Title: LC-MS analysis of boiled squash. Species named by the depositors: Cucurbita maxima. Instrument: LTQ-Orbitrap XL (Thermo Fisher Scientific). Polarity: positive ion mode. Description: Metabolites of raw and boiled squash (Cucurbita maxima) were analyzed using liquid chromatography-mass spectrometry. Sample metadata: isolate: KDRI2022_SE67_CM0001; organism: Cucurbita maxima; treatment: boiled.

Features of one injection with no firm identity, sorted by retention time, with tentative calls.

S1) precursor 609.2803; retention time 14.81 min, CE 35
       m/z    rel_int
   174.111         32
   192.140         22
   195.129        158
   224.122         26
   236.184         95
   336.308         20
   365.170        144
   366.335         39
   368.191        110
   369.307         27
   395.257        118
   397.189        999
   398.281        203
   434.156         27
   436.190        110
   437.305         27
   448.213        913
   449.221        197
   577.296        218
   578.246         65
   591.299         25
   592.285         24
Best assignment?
[M+H]+ of C33H40N2O9; probably Reserpine, COC(=O)C1C2CC3c4[nH]c5cc(OC)ccc5c4CCN3CC2CC(OC(=O)c2cc(OC)c(OC)c(OC)c2)C1OC or a near isomer. A better scan would help confirm this. Confidence 0.74.
Chance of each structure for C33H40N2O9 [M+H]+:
- 0.40 Reserpine, COC(=O)C1C2CC3c4[nH]c5cc(OC)ccc5c4CCN3CC2CC(OC(=O)c2cc(OC)c(OC)c(OC)c2)C1OC
- 0.12 Methoserpidine, COC(=O)C1C2CC3c4[nH]c5ccc(OC)cc5c4CCN3CC2CC(OC(=O)c2cc(OC)c(OC)c(OC)c2)C1OC
- 0.48 other
Peak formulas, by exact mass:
- 236.184 = C11H26NO4+
- 365.170 = C18H25N2O6+
- 368.191 = C15H30NO9+
- 448.213 = C27H30NO5+

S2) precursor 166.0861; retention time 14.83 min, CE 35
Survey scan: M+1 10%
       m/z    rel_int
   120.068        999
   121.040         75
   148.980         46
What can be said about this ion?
Tentative composition C9H12NO2+. A better scan would help confirm this. Much of the strong signal is not assigned to this ion.

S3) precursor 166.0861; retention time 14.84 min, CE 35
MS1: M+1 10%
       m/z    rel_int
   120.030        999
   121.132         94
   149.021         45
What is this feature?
Tentative composition C9H12NO2+. A better scan would help confirm this. Much of the strong signal is not assigned to this ion.

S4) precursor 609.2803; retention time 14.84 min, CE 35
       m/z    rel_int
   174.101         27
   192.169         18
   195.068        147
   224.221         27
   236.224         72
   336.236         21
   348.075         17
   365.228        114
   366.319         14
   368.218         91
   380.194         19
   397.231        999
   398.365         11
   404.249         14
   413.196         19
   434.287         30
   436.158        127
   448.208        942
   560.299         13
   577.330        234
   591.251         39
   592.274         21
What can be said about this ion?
[M+H]+ of C33H40N2O9; best candidate, uncertain: Reserpine, COC(=O)C1C2CC3c4[nH]c5cc(OC)ccc5c4CCN3CC2CC(OC(=O)c2cc(OC)c(OC)c(OC)c2)C1OC. A better scan would help confirm this. Confidence 0.57.
Chance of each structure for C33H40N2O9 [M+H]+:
- 0.57 Reserpine, COC(=O)C1C2CC3c4[nH]c5cc(OC)ccc5c4CCN3CC2CC(OC(=O)c2cc(OC)c(OC)c(OC)c2)C1OC
- 0.10 Methoserpidine, COC(=O)C1C2CC3c4[nH]c5ccc(OC)cc5c4CCN3CC2CC(OC(=O)c2cc(OC)c(OC)c(OC)c2)C1OC
- 0.33 other
Peak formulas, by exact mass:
- 397.231 = C20H33N2O6+
- 436.158 = C21H26NO9+

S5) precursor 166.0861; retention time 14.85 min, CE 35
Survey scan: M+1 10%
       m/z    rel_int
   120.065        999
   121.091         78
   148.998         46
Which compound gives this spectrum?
The ion is C9H12NO2+. A better scan would help confirm this. Much of the strong signal is not assigned to this ion.

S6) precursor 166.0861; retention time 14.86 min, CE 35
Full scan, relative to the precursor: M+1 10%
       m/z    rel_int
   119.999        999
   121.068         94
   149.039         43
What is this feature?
The ion is C9H12NO2+. A better scan would help confirm this. Much of the strong signal is not assigned to this ion.

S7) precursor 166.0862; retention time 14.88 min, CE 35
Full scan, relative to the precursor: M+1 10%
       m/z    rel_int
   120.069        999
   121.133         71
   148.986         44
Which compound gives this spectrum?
Tentative composition C9H12NO2+. A better scan would help confirm this. Much of the strong signal is not assigned to this ion.

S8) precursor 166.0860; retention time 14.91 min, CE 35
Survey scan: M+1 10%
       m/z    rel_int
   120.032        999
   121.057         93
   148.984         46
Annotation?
The ion is C9H12NO2+. A better scan would help confirm this. Much of the strong signal is not assigned to this ion.
